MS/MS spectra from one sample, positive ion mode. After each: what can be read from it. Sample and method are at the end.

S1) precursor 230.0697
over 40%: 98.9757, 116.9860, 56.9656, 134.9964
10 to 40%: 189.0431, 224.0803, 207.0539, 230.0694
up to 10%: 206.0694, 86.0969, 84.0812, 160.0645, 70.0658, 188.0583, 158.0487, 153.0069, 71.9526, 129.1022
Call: Probably not a sample metabolite as such: calcium adduct ion, CaC8H16NO4+. Estimated probability 0.90. CE 27.5.

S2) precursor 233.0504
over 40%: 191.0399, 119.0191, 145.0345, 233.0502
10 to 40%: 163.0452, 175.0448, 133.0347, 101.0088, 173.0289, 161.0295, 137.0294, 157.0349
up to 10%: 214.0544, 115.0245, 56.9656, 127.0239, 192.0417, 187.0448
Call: Neutral losses: C2H2O to 191.0399, C2H4O2 to 173.0289, C5H8O4 to 101.0088. No formula scored well. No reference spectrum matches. CE 27.5.

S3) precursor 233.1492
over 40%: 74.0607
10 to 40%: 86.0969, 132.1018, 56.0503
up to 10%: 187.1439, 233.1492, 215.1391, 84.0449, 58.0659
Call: C10H21N2O4+; most likely C10H20N2O4 as [M+H]+. No structure assigned. Class: Carboxylic acids and derivatives. Estimated probability 0.99. CE 27.5.
Possible structures for C10H20N2O4 [M+H]+ (probability): Threonylleucine, CC(C)CC(NC(=O)C(N)C(C)O)C(=O)O 30%; Thr-Ile, CCC(C)C(NC(=O)C(N)C(C)O)C(=O)O 10%; something else 60%
Peaks: 56.0503 C3H6N+ (loss of C7H15NO4); 74.0607 C3H8NO+ (loss of C7H13NO3); 86.0969 C5H12N+ (loss of C5H9NO4); 132.1018 C6H14NO2+ (loss of C4H7NO2); 187.1439 C9H19N2O2+ (loss of CH2O2); 215.1391 C10H19N2O3+ (loss of H2O); 233.1492 precursor

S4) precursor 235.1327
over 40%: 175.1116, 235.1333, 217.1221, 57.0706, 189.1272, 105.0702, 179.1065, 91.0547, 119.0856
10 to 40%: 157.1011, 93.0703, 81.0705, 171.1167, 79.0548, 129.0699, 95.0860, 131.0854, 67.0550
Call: Neutral losses: H2O to 217.1221, CH2O2 to 189.1272, C2H4O2 to 175.1116, CH2O2 + H2O to 171.1167. Small ions: 171.1167 C13H15+, 157.1011 C12H13+, 131.0854 C10H11+, 129.0699 C10H9+, 119.0856 C9H11+, 105.0702 C8H9+, 95.0860 C7H11+, 93.0703 C7H9+, 91.0547 C7H7+, 81.0705 C6H9+, 79.0548 C6H7+. Often a marker: 91.0547 (benzyl or tropylium); isomers are possible. No formula scored well. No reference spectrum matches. CE 27.5.

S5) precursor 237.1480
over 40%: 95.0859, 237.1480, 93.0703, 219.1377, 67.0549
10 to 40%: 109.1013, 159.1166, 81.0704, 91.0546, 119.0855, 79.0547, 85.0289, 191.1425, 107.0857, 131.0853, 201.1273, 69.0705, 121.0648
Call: Neutral losses: H2O to 219.1377, 2 H2O to 201.1273, CH2O2 to 191.1425. Small ions: 159.1166 C12H15+, 131.0853 C10H11+, 121.0648 C8H9O+, 119.0855 C9H11+, 109.1013 C8H13+, 107.0857 C8H11+, 95.0859 C7H11+, 93.0703 C7H9+, 91.0546 C7H7+, 85.0289 C4H5O2+, 81.0704 C6H9+, 79.0547 C6H7+, 69.0705 C5H9+. Often a marker: 91.0546 (benzyl or tropylium); isomers are possible. No formula scored well. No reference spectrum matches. CE 27.5.

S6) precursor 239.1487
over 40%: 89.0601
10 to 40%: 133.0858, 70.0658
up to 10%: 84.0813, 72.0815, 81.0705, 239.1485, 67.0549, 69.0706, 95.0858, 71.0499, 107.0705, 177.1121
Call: Small ions: 133.0858 C6H13O3+, 89.0601 C4H9O2+, 84.0813 C5H10N+, 81.0705 C6H9+, 70.0658 C4H8N+. Often a marker: 133.0858 (polyethylene glycol unit), 89.0601 (polyethylene glycol unit); isomers are possible. No formula scored well. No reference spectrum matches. CE 27.5.

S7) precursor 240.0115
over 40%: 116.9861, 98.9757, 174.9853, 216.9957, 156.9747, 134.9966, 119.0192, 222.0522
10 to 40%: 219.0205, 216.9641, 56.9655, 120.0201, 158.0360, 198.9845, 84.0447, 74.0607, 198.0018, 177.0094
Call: Neutral losses: C2H2O to 198.0018. Small ions: 84.0447 C4H6NO+. Often a marker: 84.0447 (glutamate or glutamine fragment); isomers are possible. No formula scored well. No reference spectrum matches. CE 27.5.

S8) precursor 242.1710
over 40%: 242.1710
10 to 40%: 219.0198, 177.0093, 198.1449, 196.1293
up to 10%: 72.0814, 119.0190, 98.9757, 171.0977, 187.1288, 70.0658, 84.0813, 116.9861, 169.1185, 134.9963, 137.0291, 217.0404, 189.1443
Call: Neutral losses: C2H6O to 196.1293. Small ions: 84.0813 C5H10N+, 72.0814 C4H10N+. Often a marker: 84.0813 (lysine or pipecolate immonium); isomers are possible. No formula scored well. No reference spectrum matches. CE 27.5.

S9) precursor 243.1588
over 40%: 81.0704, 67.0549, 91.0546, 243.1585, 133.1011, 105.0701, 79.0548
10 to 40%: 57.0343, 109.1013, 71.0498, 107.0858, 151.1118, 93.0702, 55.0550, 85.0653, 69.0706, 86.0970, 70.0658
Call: Small ions: 151.1118 C10H15O+, 109.1013 C8H13+, 107.0858 C8H11+, 93.0702 C7H9+, 86.0970 C5H12N+, 85.0653 C5H9O+, 81.0704 C6H9+, 79.0548 C6H7+, 71.0498 C4H7O+, 70.0658 C4H8N+. Often a marker: 86.0970 (leucine or isoleucine immonium), 70.0658 (proline immonium); isomers are possible. No formula scored well. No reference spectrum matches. CE 27.5.

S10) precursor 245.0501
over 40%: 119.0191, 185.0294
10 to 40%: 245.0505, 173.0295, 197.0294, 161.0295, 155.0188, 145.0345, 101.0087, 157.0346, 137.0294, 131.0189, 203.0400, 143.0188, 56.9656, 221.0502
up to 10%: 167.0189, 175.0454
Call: Neutral losses: C2H2O to 203.0400, C2H4O2 to 185.0294. No formula scored well. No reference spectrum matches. CE 27.5.

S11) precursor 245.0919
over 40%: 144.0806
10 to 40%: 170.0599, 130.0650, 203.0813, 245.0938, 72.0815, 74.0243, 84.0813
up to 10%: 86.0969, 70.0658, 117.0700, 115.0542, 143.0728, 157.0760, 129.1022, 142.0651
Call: Neutral losses: C2H2O to 203.0813, C2H5NO2 to 170.0599. Tentative formulas, best first: C13H13N2O3+ (score 0.84, explains 89%). If right, neutral C13H12N2O3, [M+H]+. Assuming C13H13N2O3+: assigned ions: 203.0813 C11H11N2O2+, 170.0599 C11H8NO+, 157.0760 C10H9N2+, 144.0806 C10H10N+, 130.0650 C9H8N+, 117.0700 C9H9+, 115.0542 C9H7+, 74.0243 C2H4NO2+, 70.0658 C4H8N+. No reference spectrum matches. CE 27.5.

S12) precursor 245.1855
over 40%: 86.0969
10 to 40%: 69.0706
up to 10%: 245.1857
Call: [M+H]+ of C12H24N2O3; a weak lead is H-Leu-Ile-OH, CCC(C)C(NC(=O)C(N)CC(C)C)C(=O)O or something close to it. Class: Carboxylic acids and derivatives. Estimated probability 0.52. CE 27.5.
Possible structures for C12H24N2O3 [M+H]+ (probability): Isoleucylisoleucine, CCC(C)C(N)C(=O)NC(C(=O)O)C(C)CC 6%; Leucylleucine, CC(C)CC(N)C(=O)NC(CC(C)C)C(=O)O 5%; H-Leu-Ile-OH, CCC(C)C(NC(=O)C(N)CC(C)C)C(=O)O 5%; H-Ile-Leu-OH, CCC(C)C(N)C(=O)NC(CC(C)C)C(=O)O 4%; something else 80%
Peaks: 69.0706 C5H9+ (loss of C7H16N2O3); 86.0969 C5H12N+ (loss of C7H13NO3); 245.1857 precursor

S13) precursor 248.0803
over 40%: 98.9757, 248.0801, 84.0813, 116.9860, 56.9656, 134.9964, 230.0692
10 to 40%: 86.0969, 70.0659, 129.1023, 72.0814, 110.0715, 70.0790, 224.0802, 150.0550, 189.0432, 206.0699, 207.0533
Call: Probably not a sample metabolite as such: calcium adduct ion, CaC8H18NO5+. Estimated probability 0.68. CE 27.5.

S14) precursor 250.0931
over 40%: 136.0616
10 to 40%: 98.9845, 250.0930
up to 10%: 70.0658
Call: C10H12N5O3+; most likely C10H11N5O3 as [M+H]+. No structure assigned. Estimated probability 0.79. CE 27.5.
Possible structures for C10H11N5O3 [M+H]+ (probability): Nc1ncnc2c1ncn2C1C=C(O)C(CO)O1 (in silico) 12%; Nc1ncnc2c1ncn2C1OC(CO)C=C1O 8%; Nc1ncnc2c1ncn2C1OC(CO)C2OC21 4%; something else 76%
Peaks: 70.0658 C4H8N+ (loss of C6H4N4O3); 136.0616 C5H6N5+ (loss of C5H6O3); 250.0930 precursor

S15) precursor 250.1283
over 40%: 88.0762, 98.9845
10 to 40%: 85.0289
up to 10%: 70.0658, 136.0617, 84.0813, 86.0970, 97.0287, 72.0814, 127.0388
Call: C10H20NO6+; most likely C10H19NO6 as [M+H]+. No structure assigned. Estimated probability 0.85. CE 27.5.
Peaks: 70.0658 C4H8N+ (loss of C6H12O6); 72.0814 C4H10N+ (loss of C6H10O6); 84.0813 C5H10N+ (loss of C5H10O6); 85.0289 C4H5O2+ (loss of C6H15NO4); 86.0970 C5H12N+ (loss of C5H8O6); 88.0762 C4H10NO+ (loss of C6H10O5); 97.0287 C5H5O2+ (loss of C5H15NO4)

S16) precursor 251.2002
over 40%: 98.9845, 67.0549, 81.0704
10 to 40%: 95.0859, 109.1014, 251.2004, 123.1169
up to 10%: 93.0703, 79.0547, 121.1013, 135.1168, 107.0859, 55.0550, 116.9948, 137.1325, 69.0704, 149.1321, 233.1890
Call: Ion formula C16H27O2+; adduct and structure open. Estimated probability 1.00. CE 27.5.
Peaks: 55.0550 C4H7+ (loss of C12H20O2); 67.0549 C5H7+ (loss of C11H20O2); 79.0547 C6H7+ (loss of C10H20O2); 81.0704 C6H9+ (loss of C10H18O2); 93.0703 C7H9+ (loss of C9H18O2); 95.0859 C7H11+ (loss of C9H16O2); 107.0859 C8H11+ (loss of C8H16O2); 109.1014 C8H13+ (loss of C8H14O2); 121.1013 C9H13+ (loss of C7H14O2); 123.1169 C9H15+ (loss of C7H12O2); 135.1168 C10H15+ (loss of C6H12O2); 137.1325 C10H17+ (loss of C6H10O2); 251.2004 precursor

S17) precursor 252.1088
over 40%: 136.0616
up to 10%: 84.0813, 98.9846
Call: Tentatively Deoxyadenosine, Nc1ncnc2c1ncn2C1CC(O)C(CO)O1 (C10H13N5O3, [M+H]+). Estimated probability 0.55. CE 27.5.
Possible structures for C10H13N5O3 [M+H]+ (probability): Deoxyadenosine, Nc1ncnc2c1ncn2C1CC(O)C(CO)O1 55%; 5'-deoxyadenosine, CC1OC(n2cnc3c(N)ncnc32)C(O)C1O 5%; something else 40%
Peaks: 84.0813 C5H10N+ (loss of C5H4N4O3); 136.0616 C5H6N5+ (loss of C5H8O3)

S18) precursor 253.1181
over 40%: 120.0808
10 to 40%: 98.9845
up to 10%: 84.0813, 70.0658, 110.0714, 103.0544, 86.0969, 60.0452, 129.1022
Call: [M+H]+ of C12H16N2O4; a weak lead is H-Phe-Ser-OH, NC(Cc1ccccc1)C(=O)NC(CO)C(=O)O or something close to it. Class: Carboxylic acids and derivatives. Estimated probability 0.58. CE 27.5.
Possible structures for C12H16N2O4 [M+H]+ (probability): H-Phe-Ser-OH, NC(Cc1ccccc1)C(=O)NC(CO)C(=O)O 58%; something else 42%
Peaks: 60.0452 C2H6NO+ (loss of C10H11NO3); 70.0658 C4H8N+ (loss of C8H9NO4); 84.0813 C5H10N+ (loss of C7H7NO4); 86.0969 C5H12N+ (loss of C7H5NO4); 103.0544 C8H7+ (loss of C4H10N2O4); 120.0808 C8H10N+ (loss of C4H7NO4)

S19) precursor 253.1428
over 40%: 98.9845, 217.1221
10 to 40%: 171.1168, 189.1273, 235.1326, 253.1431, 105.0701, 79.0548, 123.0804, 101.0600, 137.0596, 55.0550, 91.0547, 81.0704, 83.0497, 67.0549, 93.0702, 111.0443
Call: Neutral losses: H2O to 235.1326, 2 H2O to 217.1221, CH2O2 + H2O to 189.1273. Small ions: 123.0804 C8H11O+, 111.0443 C6H7O2+, 105.0701 C8H9+, 101.0600 C5H9O2+, 93.0702 C7H9+, 91.0547 C7H7+, 83.0497 C5H7O+, 81.0704 C6H9+, 79.0548 C6H7+. Often a marker: 91.0547 (benzyl or tropylium); isomers are possible. No formula scored well. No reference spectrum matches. CE 27.5.

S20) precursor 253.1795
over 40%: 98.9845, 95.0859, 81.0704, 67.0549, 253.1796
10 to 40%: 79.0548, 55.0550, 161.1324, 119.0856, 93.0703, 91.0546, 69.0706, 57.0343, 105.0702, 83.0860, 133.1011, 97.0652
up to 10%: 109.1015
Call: Ion formula C15H25O3+; adduct and structure open. Estimated probability 1.00. CE 27.5.
Peaks: 55.0550 C4H7+ (loss of C11H18O3); 57.0343 C3H5O+ (loss of C12H20O2); 67.0549 C5H7+ (loss of C10H18O3); 69.0706 C5H9+ (loss of C10H16O3); 79.0548 C6H7+ (loss of C9H18O3); 81.0704 C6H9+ (loss of C9H16O3); 83.0860 C6H11+ (loss of C9H14O3); 91.0546 C7H7+ (loss of C8H18O3); 93.0703 C7H9+ (loss of C8H16O3); 95.0859 C7H11+ (loss of C8H14O3); 97.0652 C6H9O+ (loss of C9H16O2); 105.0702 C8H9+ (loss of C7H16O3); 109.1015 C8H13+ (loss of C7H12O3); 119.0856 C9H11+ (loss of C6H14O3); 133.1011 C10H13+ (loss of C5H12O3); 161.1324 C12H17+ (loss of C3H8O3); 253.1796 precursor

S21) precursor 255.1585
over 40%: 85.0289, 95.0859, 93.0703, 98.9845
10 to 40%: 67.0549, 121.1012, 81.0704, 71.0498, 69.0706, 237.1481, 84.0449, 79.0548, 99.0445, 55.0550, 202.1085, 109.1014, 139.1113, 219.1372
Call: Neutral losses: H2O to 237.1481, 2 H2O to 219.1372, C6H10O4 to 109.1014. Small ions: 121.1012 C9H13+, 109.1014 C8H13+, 99.0445 C5H7O2+, 95.0859 C7H11+, 93.0703 C7H9+, 85.0289 C4H5O2+, 81.0704 C6H9+, 79.0548 C6H7+, 71.0498 C4H7O+. No formula scored well. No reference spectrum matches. CE 27.5.

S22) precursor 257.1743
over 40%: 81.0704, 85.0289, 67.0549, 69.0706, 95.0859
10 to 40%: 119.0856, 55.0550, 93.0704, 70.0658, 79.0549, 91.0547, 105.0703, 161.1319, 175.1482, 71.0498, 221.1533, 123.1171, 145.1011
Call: Neutral losses: 2 H2O to 221.1533. Small ions: 123.1171 C9H15+, 95.0859 C7H11+, 93.0704 C7H9+, 85.0289 C4H5O2+, 81.0704 C6H9+, 79.0549 C6H7+, 71.0498 C4H7O+, 67.0549 C5H7+. No formula scored well. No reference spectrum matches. CE 27.5.

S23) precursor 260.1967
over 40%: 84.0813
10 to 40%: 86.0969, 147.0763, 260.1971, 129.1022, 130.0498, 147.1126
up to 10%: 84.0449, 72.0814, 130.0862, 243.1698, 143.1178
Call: [M+H]+ of C12H25N3O3; probably H-Lys-Leu-OH, CC(C)CC(NC(=O)C(N)CCCCN)C(=O)O or a near isomer. Class: Carboxylic acids and derivatives. Estimated probability 0.75. CE 27.5.
Possible structures for C12H25N3O3 [M+H]+ (probability): Lysyl-Isoleucine, CCC(C)C(NC(=O)C(N)CCCCN)C(=O)O 9%; isoleucyl-lysine, CCC(C)C(N)C(=O)NC(CCCCN)C(=O)O 5%; H-Lys-Leu-OH, CC(C)CC(NC(=O)C(N)CCCCN)C(=O)O 5%; 6-amino-2-(2-aminohexanoylamino)hexanoic acid, CCCCC(N)C(=O)NC(CCCCN)C(=O)O 3%; something else 78%
Peaks: 72.0814 C4H10N+ (loss of C8H16N2O3); 84.0449 C4H6NO+ (loss of C8H20N2O2); 84.0813 C5H10N+ (loss of C7H16N2O3); 86.0969 C5H12N+ (loss of C7H14N2O3); 129.1022 C6H13N2O+ (loss of C6H13NO2); 130.0498 C5H8NO3+ (loss of C7H18N2); 130.0862 C6H12NO2+ (loss of C6H14N2O); 147.0763 C5H11N2O3+ (loss of C7H15N); 147.1126 C6H15N2O2+ (loss of C6H11NO); 243.1698 C12H23N2O3+ (loss of NH3); 260.1971 precursor

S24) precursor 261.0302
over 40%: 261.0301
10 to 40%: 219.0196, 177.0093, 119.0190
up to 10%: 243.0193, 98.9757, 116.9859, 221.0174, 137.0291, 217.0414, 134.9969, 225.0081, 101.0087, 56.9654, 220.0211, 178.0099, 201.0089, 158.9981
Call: Neutral losses: H2O to 243.0193, C2H2O to 219.0196, CO2 to 217.0414. No formula scored well. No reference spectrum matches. CE 27.5.

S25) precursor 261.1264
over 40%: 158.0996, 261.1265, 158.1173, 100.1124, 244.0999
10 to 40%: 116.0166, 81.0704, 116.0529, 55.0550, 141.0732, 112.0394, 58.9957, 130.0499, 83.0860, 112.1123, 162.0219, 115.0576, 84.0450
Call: [M+H]+ of C11H20N2O3S; a weak lead is 2-[(2-pentyl-1,3-thiazolidine-4-carbonyl)amino]acetic acid, CCCCCC1NC(C(=O)NCC(=O)O)CS1 or something close to it. Class: Carboxylic acids and derivatives. Estimated probability 0.65. CE 27.5.
Possible structures for C11H20N2O3S [M+H]+ (probability): 2-[(2-pentyl-1,3-thiazolidine-4-carbonyl)amino]acetic acid, CCCCCC1NC(C(=O)NCC(=O)O)CS1 65%; something else 35%
Peaks: 55.0550 C4H7+; 58.9957 C2H3S+; 81.0704 C6H9+ (loss of C5H12N2O3S); 83.0860 C6H11+ (loss of C5H10N2O3S); 84.0450 C4H6NO+ (loss of C7H15NO2S); 100.1124 C6H14N+ (loss of C5H7NO3S); 112.0394 C5H6NO2+ (loss of C6H15NOS); 112.1123 C7H14N+ (loss of C4H7NO3S); 115.0576 C6H11S+ (loss of C5H10N2O3); 116.0166 C4H6NOS+ (loss of C7H15NO2); 116.0529 C5H10NS+ (loss of C6H11NO3); 130.0499 C5H8NO3+ (loss of C6H13NS); 141.0732 C8H13S+ (loss of C3H8N2O3); 158.0996 C8H16NS+ (loss of C3H5NO3); 158.1173 C8H16NO2+ (loss of C3H5NOS); 162.0219 C5H8NO3S+ (loss of C6H13N); 244.0999 C11H18NO3S+ (loss of NH3); 261.1265 precursor

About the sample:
Organism listed for the study: Polygonatum cyrtonema
Instrument: Q Exactive
Study: Reference metabolome of Polygonatum cyrtonema, several tissues, redundant spectra removed
